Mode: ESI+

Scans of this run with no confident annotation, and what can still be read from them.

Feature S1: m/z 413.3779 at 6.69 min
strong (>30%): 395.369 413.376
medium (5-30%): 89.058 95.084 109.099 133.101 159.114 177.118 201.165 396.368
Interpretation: The ion is C29H49O+.

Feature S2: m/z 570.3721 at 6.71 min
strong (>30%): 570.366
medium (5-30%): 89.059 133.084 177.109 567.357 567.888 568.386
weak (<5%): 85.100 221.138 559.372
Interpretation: By mass alone: 89.059 C4H9O2+, 85.100 C6H13+. No formula scored well. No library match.

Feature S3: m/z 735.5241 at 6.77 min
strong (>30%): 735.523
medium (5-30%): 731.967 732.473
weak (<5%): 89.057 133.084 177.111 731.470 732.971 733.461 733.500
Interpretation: Ion formula probably C37H76NaO12+. Another ion of the same compound would help confirm this.

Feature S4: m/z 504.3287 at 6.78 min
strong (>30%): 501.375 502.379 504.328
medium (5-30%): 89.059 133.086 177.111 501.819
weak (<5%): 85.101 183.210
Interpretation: By mass alone: 133.086 C6H13O3+, 89.059 C4H9O2+. No formula scored well. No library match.

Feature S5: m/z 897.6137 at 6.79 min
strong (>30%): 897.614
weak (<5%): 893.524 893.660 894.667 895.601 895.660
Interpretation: Ion formula probably C44H90NaO16+. Another ion of the same compound would help confirm this.

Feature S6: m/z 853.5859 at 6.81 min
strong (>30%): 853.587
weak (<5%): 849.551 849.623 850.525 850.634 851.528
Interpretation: Ion formula probably C42H86NaO15+. Another ion of the same compound would help confirm this.

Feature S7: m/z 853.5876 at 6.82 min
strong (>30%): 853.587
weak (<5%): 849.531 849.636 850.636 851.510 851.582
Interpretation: Ion formula probably C42H86NaO15+. Another ion of the same compound would help confirm this.

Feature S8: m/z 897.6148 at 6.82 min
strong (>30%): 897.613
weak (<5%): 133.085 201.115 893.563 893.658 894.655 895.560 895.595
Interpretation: Ion formula probably C44H90NaO16+. Another ion of the same compound would help confirm this.

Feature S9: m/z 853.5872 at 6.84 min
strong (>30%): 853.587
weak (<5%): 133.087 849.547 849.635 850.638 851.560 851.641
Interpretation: Ion formula probably C42H86NaO15+. Another ion of the same compound would help confirm this.

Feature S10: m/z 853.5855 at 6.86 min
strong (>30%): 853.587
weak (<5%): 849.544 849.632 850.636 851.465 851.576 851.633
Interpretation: Ion formula probably C42H86NaO15+. Another ion of the same compound would help confirm this.

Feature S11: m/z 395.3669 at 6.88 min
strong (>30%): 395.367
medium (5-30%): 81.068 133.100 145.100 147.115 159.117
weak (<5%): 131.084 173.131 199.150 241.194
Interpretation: Ion formula probably C29H47+. Confidence 0.88.
Structure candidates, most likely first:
  0.19 Ikshusterol, CCC(CCC(C)C1CCC2C3C(O)C=C4CC(O)CCC4(C)C3CCC12C)C(C)C as [M+H-2H2O]+
  0.04 Stigmast-4-ene-3,6-diol, CCC(CCC(C)C1CCC2C3CC(O)C4=CC(O)CCC4(C)C3CCC12C)C(C)C as [M+H-2H2O]+
  0.04 CCC(CCC(C)C1CCC2C3C=CC4=CC=CCC4(C)C3CCC12C)C(C)C as [M+H]+
  0.73 not listed
Annotated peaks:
  395.367: C29H47+ precursor
  241.194: C18H25+ (loss of C11H22)
  173.131: C13H17+
  159.117: C12H15+
  145.100: C11H13+
  133.100: C10H13+

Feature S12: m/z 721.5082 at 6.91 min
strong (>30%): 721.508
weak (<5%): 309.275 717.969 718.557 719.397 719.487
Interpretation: Ion formula probably C36H74NaO12+. Another ion of the same compound would help confirm this.

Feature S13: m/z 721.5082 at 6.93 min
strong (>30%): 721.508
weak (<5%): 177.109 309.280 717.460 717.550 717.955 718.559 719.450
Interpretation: Ion formula probably C36H74NaO12+. Another ion of the same compound would help confirm this.

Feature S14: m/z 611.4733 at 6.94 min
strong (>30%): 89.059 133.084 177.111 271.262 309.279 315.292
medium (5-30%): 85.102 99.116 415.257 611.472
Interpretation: Ion formula probably C32H67O10+. A better scan would help confirm this.

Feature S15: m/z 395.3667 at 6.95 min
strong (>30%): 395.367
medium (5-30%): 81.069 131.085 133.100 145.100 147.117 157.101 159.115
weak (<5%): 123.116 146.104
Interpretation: Ion formula probably C29H47+. Confidence 0.88.
Structure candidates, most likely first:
  0.19 Ikshusterol, CCC(CCC(C)C1CCC2C3C(O)C=C4CC(O)CCC4(C)C3CCC12C)C(C)C as [M+H-2H2O]+
  0.04 Stigmast-4-ene-3,6-diol, CCC(CCC(C)C1CCC2C3CC(O)C4=CC(O)CCC4(C)C3CCC12C)C(C)C as [M+H-2H2O]+
  0.04 CCC(CCC(C)C1CCC2C3C=CC4=CC=CCC4(C)C3CCC12C)C(C)C as [M+H]+
  0.73 not listed
Annotated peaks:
  395.367: C29H47+ precursor
  159.115: C12H15+
  157.101: C12H13+
  147.117: C11H15+
  145.100: C11H13+
  133.100: C10H13+
  131.085: C10H11+
  123.116: C9H15+
  81.069: C6H9+

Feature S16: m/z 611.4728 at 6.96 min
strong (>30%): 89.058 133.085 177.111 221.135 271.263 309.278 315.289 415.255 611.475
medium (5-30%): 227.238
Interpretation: No formula scored well. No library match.

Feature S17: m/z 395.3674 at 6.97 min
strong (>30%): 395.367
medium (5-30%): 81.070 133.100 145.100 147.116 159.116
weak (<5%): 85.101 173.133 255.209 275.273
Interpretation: Ion formula probably C29H47+. Likely class: Steroids and steroid derivatives. Confidence 0.88.
Structure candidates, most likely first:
  0.19 Ikshusterol, CCC(CCC(C)C1CCC2C3C(O)C=C4CC(O)CCC4(C)C3CCC12C)C(C)C as [M+H-2H2O]+
  0.04 Stigmast-4-ene-3,6-diol, CCC(CCC(C)C1CCC2C3CC(O)C4=CC(O)CCC4(C)C3CCC12C)C(C)C as [M+H-2H2O]+
  0.04 CCC(CCC(C)C1CCC2C3C=CC4=CC=CCC4(C)C3CCC12C)C(C)C as [M+H]+
  0.73 not listed
Annotated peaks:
  395.367: C29H47+ precursor
  275.273: C20H35+ (loss of C9H12)
  255.209: C19H27+ (loss of C10H20)
  173.133: C13H17+
  159.116: C12H15+
  147.116: C11H15+
  145.100: C11H13+
  133.100: C10H13+
  85.101: C6H13+
  81.070: C6H9+

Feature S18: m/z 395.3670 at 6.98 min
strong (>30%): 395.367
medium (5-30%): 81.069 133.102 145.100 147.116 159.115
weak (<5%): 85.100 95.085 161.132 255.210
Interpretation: The ion is C29H47+. A better scan would help confirm this. Confidence 0.93.
Annotated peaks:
  395.367: C29H47+ precursor
  255.210: C19H27+ (loss of C10H20)
  161.132: C12H17+
  159.115: C12H15+
  147.116: C11H15+
  145.100: C11H13+
  133.102: C10H13+
  95.085: C7H11+
  85.100: C6H13+
  81.069: C6H9+

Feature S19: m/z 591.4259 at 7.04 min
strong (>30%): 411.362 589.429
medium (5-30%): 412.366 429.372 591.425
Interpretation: C35H59O7+; most likely C35H58O7 as [M+H]+. No structure assigned.

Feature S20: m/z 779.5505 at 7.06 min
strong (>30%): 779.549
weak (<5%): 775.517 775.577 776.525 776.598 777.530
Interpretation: Ion formula probably C39H80NaO13+. Another ion of the same compound would help confirm this.

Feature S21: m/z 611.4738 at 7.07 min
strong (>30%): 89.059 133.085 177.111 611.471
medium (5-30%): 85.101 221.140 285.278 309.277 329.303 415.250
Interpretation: [M+H]+ of C32H66O10; probably CCCCCCCCCCCCCCOCCOCCOCCOCCOCCOCCOCCOCCOCCO or a near isomer. Confidence 0.70.
Structure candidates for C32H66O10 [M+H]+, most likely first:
  0.70 CCCCCCCCCCCCCCOCCOCCOCCOCCOCCOCCOCCOCCOCCO
  0.30 not listed
Annotated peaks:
  611.471: C32H67O10+ precursor
  329.303: C20H41O3+
  309.277: C20H37O2+
  285.278: C18H37O2+
  177.111: C8H17O4+
  133.085: C6H13O3+
  89.059: C4H9O2+
  85.101: C6H13+

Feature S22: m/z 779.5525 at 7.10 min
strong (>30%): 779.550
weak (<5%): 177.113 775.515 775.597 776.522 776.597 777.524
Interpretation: Ion formula probably C39H80NaO13+. Another ion of the same compound would help confirm this.

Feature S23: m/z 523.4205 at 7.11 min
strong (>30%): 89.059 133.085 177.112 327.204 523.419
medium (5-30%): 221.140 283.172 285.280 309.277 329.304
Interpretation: Ion formula probably C28H59O8+. A better scan would help confirm this. Confidence 0.88.
Structure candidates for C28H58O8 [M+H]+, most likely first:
  0.31 CCCCCCCCCCCCCCOCCOCCOCCOCCOCCOCCOCCO
  0.03 CC(C)(C)OCCCCCCCCCCCCOCCOCCOCCOCCOCCOCCO
  0.66 not listed
Annotated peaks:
  523.419: C28H59O8+ precursor
  329.304: C20H41O3+ (loss of C8H18O5)

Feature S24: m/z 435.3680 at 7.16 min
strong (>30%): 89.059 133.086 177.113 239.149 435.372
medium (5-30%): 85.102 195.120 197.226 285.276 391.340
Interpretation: By mass alone: 89.059 C4H9O2+. No formula scored well. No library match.

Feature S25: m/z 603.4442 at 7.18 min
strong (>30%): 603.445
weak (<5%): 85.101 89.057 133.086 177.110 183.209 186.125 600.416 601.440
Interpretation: Ion formula probably C31H64NaO9+. Another ion of the same compound would help confirm this.

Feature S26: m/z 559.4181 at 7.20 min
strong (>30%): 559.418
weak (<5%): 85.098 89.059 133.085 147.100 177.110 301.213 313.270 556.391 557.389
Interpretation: Ion formula probably C29H60NaO8+. A better scan would help confirm this.

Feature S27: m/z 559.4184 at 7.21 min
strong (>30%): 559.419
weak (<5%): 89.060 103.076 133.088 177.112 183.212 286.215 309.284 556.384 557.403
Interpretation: Ion formula probably C29H60NaO8+. A better scan would help confirm this.

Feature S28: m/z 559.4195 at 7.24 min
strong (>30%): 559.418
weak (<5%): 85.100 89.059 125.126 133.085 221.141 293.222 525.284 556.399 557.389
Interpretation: Ion formula probably C29H60NaO8+. A better scan would help confirm this.

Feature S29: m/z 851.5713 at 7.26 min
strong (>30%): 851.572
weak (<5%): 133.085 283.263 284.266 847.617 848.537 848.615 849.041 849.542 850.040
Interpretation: Ion formula probably C42H84NaO15+. Another ion of the same compound would help confirm this.

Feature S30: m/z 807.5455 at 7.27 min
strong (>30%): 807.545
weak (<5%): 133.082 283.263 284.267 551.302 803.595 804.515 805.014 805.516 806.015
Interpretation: Ion formula probably C40H80NaO14+. Another ion of the same compound would help confirm this.

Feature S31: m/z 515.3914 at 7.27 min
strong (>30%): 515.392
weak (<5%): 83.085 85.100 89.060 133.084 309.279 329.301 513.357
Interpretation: [M+Na]+ of C27H56O7; a weak lead is CCCCCCCCCCCCCCCOCCOCCOCCOCCOCCOCCO or something close to it. A better scan would help confirm this. Confidence 0.50.
Structure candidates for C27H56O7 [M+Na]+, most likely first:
  0.50 CCCCCCCCCCCCCCCOCCOCCOCCOCCOCCOCCO
  0.50 not listed
Annotated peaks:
  515.392: C27H56NaO7+ precursor
  85.100: C6H13+
  83.085: C6H11+

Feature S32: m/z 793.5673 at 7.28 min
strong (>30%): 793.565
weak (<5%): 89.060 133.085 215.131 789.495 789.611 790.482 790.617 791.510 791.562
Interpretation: Ion formula probably C44H83NaO8P+. Another ion of the same compound would help confirm this.

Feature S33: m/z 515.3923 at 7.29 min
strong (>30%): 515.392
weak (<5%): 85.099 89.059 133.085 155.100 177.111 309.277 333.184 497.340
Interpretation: [M+Na]+ of C27H56O7; a weak lead is CCCCCCCCCCCCCCCOCCOCCOCCOCCOCCOCCO or something close to it. A better scan would help confirm this. Confidence 0.50.
Structure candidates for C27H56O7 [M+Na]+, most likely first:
  0.50 CCCCCCCCCCCCCCCOCCOCCOCCOCCOCCOCCO
  0.50 not listed

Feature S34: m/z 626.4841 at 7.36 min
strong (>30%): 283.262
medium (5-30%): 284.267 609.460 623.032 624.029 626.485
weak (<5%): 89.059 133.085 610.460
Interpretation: [M+NH4]+ of C32H64O10; probably CCCCCCCCCCCCCCCC(=O)OCCOCCOCCOCCOCCOCCOCCOCCO or a near isomer. Confidence 0.70.
Structure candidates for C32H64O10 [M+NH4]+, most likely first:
  0.70 CCCCCCCCCCCCCCCC(=O)OCCOCCOCCOCCOCCOCCOCCOCCO
  0.30 not listed
Annotated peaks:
  626.485: C32H68NO10+ precursor
  283.262: C18H35O2+
  133.085: C6H13O3+
  89.059: C4H9O2+
